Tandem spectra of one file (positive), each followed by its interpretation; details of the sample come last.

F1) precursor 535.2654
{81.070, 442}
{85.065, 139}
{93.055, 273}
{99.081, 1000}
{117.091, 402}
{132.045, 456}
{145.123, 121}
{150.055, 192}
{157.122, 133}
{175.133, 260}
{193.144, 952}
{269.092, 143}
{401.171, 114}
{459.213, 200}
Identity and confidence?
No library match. Formula: undetermined. Fragments with one fitting formula: 157.122 C9H17O2+, 145.123 C8H17O2+, 117.091 C6H13O2+, 99.081 C6H11O+, 93.055 C3H9O3+, 85.065 C5H9O+, 81.070 C6H9+. tR 7.3 min.

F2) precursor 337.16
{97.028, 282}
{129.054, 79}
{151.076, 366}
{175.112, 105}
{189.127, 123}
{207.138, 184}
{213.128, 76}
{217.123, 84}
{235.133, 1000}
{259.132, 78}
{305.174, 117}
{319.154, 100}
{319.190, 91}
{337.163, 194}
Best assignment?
Probably not a sample metabolite as such: calcium adduct ion, CaC13H31NO4S+. tR 7.7 min.

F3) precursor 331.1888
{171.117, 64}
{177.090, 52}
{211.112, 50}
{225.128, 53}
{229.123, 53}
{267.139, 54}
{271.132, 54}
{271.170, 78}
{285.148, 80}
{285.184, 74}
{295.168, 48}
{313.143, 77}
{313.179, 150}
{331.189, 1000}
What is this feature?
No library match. Formula: undetermined. Fragments with one fitting formula: 171.117 C13H15+. tR 7.6 min.

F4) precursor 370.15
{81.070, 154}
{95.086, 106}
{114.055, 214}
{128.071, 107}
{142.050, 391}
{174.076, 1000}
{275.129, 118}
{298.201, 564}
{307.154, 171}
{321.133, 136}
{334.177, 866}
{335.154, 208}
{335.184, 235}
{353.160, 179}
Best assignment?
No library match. Formula: undetermined. Fragments with one fitting formula: 174.076 C7H12NO4+, 142.050 C6H8NO3+, 128.071 C6H10NO2+, 114.055 C5H8NO2+, 95.086 C7H11+, 81.070 C6H9+. tR 7.2 min.

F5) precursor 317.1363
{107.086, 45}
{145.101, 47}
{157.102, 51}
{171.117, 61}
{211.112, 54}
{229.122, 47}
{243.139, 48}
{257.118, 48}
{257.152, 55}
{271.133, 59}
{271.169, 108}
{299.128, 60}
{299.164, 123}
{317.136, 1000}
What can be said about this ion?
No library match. Formula: undetermined. Fragments with one fitting formula: 171.117 C13H15+, 107.086 C8H11+. tR 7.5 min.

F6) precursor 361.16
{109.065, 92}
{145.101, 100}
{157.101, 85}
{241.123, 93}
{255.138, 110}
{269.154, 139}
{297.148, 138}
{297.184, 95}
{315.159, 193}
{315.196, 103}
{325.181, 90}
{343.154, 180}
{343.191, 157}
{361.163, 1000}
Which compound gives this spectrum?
Probably not a sample metabolite as such: calcium adduct ion, CaC15H31NO4S+. tR 7.6 min.

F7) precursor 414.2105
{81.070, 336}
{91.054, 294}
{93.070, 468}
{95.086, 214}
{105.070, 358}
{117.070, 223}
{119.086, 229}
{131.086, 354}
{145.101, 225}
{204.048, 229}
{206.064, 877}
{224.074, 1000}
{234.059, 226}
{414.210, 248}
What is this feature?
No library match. Formula: undetermined. Fragments with one fitting formula: 131.086 C10H11+, 119.086 C9H11+, 117.070 C9H9+, 105.070 C8H9+, 95.086 C7H11+, 93.070 C7H9+, 91.054 C7H7+, 81.070 C6H9+. Possible markers: 91.054 (benzyl or tropylium). tR 7.2 min.

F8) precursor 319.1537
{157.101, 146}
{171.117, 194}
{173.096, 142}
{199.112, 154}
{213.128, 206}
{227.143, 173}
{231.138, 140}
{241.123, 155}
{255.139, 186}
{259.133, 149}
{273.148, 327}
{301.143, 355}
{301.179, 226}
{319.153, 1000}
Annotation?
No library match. Formula: undetermined. Fragments with one fitting formula: 173.096 C12H13O+, 171.117 C13H15+. tR 7.2 min.

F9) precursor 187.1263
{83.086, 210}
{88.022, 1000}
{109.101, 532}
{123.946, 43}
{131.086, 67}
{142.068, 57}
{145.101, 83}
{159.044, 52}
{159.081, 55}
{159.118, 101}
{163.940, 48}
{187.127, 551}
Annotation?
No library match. Formula: undetermined. Fragments with one fitting formula: 109.101 C8H13+, 83.086 C6H11+. tR 7.3 min.

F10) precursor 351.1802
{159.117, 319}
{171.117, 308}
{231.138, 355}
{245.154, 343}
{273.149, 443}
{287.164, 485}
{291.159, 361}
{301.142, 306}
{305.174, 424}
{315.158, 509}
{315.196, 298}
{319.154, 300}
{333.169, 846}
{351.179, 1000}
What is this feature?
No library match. Formula: undetermined. Fragments with one fitting formula: 171.117 C13H15+, 159.117 C12H15+. tR 7.7 min.

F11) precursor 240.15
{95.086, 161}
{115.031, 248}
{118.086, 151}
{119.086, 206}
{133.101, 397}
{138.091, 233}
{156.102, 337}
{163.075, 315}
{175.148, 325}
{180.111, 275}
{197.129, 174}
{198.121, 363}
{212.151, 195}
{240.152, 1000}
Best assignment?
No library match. Formula: undetermined. Fragments with one fitting formula: 119.086 C9H11+, 95.086 C7H11+. tR 7.5 min.

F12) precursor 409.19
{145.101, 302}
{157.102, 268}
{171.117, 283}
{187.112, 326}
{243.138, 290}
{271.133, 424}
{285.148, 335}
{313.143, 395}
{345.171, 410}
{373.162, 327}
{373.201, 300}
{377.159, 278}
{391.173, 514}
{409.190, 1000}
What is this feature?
Probably not a sample metabolite as such: calcium adduct ion, CaC17H36NO5Cl+. A better scan would help confirm this. tR 7.4 min.

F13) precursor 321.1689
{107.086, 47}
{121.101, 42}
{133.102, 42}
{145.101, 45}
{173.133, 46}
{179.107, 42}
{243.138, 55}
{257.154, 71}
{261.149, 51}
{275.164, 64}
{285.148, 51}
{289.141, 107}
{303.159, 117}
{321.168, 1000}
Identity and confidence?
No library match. Formula: undetermined. Fragments with one fitting formula: 173.133 C13H17+, 121.101 C9H13+, 107.086 C8H11+. tR 7.6 min.

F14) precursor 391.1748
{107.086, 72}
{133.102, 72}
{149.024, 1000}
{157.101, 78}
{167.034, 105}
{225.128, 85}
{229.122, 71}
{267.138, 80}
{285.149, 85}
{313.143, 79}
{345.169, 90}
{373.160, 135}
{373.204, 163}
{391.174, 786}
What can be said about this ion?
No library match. Formula: undetermined. Fragments with one fitting formula: 107.086 C8H11+. tR 7.5 min.

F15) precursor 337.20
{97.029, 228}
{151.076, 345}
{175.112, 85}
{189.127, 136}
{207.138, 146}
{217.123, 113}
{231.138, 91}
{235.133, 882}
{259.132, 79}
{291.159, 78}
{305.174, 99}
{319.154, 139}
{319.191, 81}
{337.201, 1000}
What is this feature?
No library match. Formula: undetermined. Fragments with one fitting formula: 151.076 C9H11O2+, 97.029 C5H5O2+. tR 7.7 min.

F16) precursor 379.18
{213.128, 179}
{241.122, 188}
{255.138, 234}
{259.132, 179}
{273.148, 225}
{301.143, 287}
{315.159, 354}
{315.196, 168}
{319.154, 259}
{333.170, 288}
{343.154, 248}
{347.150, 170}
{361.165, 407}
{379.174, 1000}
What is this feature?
Probably not a sample metabolite as such: calcium adduct ion, CaC16H34NO4Cl+. tR 7.2 min.

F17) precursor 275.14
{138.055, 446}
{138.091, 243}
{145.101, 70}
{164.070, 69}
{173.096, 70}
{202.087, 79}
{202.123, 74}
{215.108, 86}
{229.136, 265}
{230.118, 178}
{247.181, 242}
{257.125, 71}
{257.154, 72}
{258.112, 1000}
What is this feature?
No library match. Formula: undetermined. Fragments with one fitting formula: 173.096 C12H13O+, 138.091 C8H12NO+, 138.055 C7H8NO2+. tR 7.2 min.

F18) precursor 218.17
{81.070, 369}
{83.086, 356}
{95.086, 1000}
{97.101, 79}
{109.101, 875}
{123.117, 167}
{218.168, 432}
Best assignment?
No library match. Formula: undetermined. Fragments with one fitting formula: 97.101 C7H13+, 83.086 C6H11+. tR 7.3 min.

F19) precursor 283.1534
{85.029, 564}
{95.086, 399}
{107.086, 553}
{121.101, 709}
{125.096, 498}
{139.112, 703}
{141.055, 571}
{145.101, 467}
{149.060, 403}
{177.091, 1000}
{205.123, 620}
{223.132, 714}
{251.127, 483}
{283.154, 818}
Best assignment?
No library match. Formula: undetermined. Fragments with one fitting formula: 141.055 C7H9O3+, 139.112 C9H15O+, 125.096 C8H13O+, 121.101 C9H13+, 107.086 C8H11+, 95.086 C7H11+, 85.029 C4H5O2+. tR 7.7 min.

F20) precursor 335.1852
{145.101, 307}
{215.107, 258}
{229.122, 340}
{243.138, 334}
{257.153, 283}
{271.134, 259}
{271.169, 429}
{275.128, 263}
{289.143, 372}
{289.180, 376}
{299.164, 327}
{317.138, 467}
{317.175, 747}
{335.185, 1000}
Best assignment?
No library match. Formula: undetermined. tR 7.4 min.

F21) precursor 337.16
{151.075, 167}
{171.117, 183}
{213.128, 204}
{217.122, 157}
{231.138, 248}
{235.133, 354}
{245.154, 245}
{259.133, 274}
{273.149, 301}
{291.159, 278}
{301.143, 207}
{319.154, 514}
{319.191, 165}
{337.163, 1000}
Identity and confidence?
Probably not a sample metabolite as such: calcium adduct ion, CaC13H31NO4S+. tR 7.2 min.

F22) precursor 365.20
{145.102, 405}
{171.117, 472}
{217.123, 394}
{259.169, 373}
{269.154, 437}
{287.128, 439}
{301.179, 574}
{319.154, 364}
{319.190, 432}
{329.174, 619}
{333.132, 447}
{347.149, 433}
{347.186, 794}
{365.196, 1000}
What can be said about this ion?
Probably not a sample metabolite as such: calcium adduct ion, CaC16H36NO3Cl+. A better scan would help confirm this. tR 7.7 min.

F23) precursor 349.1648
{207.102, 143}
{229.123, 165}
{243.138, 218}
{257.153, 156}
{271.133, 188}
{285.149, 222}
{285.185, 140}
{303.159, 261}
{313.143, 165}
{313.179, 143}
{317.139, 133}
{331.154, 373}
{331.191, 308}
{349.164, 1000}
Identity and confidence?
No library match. Formula: undetermined. tR 7.4 min.

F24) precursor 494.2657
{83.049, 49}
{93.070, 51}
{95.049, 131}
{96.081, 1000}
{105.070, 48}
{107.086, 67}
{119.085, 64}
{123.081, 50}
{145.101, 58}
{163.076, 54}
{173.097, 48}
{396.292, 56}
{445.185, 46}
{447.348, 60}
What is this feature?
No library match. Formula: undetermined. Fragments with one fitting formula: 123.081 C8H11O+, 119.085 C9H11+, 107.086 C8H11+, 96.081 C6H10N+, 95.049 C6H7O+, 93.070 C7H9+. tR 7.7 min.

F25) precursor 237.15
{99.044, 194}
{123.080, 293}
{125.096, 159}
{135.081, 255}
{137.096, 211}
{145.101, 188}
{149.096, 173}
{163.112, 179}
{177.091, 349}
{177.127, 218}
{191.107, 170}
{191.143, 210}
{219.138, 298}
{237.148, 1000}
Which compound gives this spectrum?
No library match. Formula: undetermined. Fragments with one fitting formula: 163.112 C11H15O+, 149.096 C10H13O+, 137.096 C9H13O+, 135.081 C9H11O+, 125.096 C8H13O+, 123.080 C8H11O+, 99.044 C5H7O2+. tR 7.6 min.

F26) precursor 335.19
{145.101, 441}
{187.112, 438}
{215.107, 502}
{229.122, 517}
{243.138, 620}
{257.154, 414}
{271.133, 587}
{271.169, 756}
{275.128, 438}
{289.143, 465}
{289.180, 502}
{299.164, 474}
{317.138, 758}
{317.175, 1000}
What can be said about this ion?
Probably not a sample metabolite as such: calcium adduct ion, CaC18H31O3+. tR 7.2 min.

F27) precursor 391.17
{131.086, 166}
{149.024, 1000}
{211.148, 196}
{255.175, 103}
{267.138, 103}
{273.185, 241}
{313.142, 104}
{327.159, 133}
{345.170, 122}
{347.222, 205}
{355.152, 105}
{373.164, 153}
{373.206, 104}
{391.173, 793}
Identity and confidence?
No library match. Formula: undetermined. Fragments with one fitting formula: 131.086 C10H11+. tR 7.3 min.

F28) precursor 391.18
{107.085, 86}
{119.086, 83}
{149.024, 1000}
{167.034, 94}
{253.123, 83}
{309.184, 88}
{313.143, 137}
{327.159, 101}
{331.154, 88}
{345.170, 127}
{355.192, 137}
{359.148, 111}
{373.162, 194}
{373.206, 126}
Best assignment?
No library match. Formula: undetermined. Fragments with one fitting formula: 119.086 C9H11+, 107.085 C8H11+. tR 7.4 min.

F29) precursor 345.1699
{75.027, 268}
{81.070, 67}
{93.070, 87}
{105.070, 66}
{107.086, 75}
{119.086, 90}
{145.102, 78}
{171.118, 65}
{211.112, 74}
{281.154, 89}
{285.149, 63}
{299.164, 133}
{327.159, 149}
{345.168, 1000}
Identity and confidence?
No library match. Formula: undetermined. Fragments with one fitting formula: 119.086 C9H11+, 107.086 C8H11+, 105.070 C8H9+, 93.070 C7H9+, 81.070 C6H9+. tR 7.5 min.

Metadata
Source given for the study: environmental samples
MS platform: Q Exactive
Preparation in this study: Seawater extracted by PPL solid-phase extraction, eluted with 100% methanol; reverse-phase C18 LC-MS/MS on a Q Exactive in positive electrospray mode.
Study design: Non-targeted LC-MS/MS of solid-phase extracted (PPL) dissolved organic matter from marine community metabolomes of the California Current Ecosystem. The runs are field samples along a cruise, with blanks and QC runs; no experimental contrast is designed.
Latitude and longitude as deposited: 34.85 N, 121.43 W
Extract: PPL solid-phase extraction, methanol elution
Material: seawater dissolved organic matter
Method: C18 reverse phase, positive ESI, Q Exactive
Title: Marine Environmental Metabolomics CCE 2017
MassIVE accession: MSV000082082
